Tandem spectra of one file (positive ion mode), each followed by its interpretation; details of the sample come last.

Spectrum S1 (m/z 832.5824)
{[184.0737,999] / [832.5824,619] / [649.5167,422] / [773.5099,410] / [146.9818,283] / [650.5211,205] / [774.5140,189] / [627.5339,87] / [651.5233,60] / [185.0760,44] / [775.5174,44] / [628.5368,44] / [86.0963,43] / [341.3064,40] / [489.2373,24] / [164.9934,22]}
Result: Ion formula probably C46H84NNaO8P+. Class: Glycerophospholipids. Retention time: 580 s.
Fragment ions: m/z 832.5824 C46H84NNaO8P+ precursor; m/z 773.5099 C43H75NaO8P+ loss of C3H9N; m/z 341.3064 C21H41O3+; m/z 146.9818 C2H5NaO4P+; m/z 86.0963 C5H12N+

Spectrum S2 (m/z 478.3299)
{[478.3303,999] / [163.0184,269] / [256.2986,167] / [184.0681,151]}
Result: Composition C24H49NO6P+; not identified further. Retention time: 598 s.

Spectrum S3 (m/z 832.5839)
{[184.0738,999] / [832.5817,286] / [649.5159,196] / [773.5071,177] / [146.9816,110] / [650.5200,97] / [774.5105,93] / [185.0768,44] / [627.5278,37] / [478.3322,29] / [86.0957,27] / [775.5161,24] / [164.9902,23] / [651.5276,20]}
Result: Ion formula probably C46H84NNaO8P+. Class: Glycerophospholipids. Retention time: 608 s.
Fragment ions: m/z 832.5817 C46H84NNaO8P+ precursor; m/z 773.5071 C43H75NaO8P+ loss of C3H9N; m/z 146.9816 C2H5NaO4P+

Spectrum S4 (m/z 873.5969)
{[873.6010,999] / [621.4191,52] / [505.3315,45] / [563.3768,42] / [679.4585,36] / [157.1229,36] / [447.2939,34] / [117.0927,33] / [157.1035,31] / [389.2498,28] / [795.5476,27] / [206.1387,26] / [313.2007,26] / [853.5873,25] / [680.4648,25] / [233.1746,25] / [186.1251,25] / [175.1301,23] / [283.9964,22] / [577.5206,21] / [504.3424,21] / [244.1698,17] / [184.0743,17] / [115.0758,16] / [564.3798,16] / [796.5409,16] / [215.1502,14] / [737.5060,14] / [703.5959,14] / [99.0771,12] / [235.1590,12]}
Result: Losses from the precursor: C6H6 to 795.5476. Small ions: 157.1229 C9H17O2+, 115.0758 C6H11O2+. Retention time: 644 s.

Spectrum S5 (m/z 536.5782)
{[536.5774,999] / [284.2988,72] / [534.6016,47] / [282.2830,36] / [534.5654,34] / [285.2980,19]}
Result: Composition C36H74NO+; not identified further. A better scan would help confirm this. Retention time: 693 s.

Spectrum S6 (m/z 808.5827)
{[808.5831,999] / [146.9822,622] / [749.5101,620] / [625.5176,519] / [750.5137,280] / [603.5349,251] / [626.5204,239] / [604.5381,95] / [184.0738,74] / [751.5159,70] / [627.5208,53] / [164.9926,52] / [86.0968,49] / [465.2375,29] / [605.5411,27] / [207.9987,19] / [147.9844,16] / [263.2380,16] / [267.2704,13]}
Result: C44H84NNaO8P+; most likely C44H84NO8P as [M+Na]+. No structure assigned. Class: Glycerophospholipids. Retention time: 788 s.
Fragment ions: m/z 808.5831 C44H84NNaO8P+ precursor; m/z 749.5101 C41H75NaO8P+ loss of C3H9N; m/z 465.2375 C23H39NaO6P+; m/z 164.9926 C2H7NaO5P+; m/z 146.9822 C2H5NaO4P+; m/z 86.0968 C5H12N+

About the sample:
Source given for the study: food metagenome
Mass spectrometer: maXis
Preparation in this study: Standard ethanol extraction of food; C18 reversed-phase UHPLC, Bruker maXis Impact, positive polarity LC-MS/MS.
Sample: material: food; method: C18 RP-UHPLC, positive polarity, maXis Impact; extract: ethanol
Title: GFOP - Food - Plate9 complex
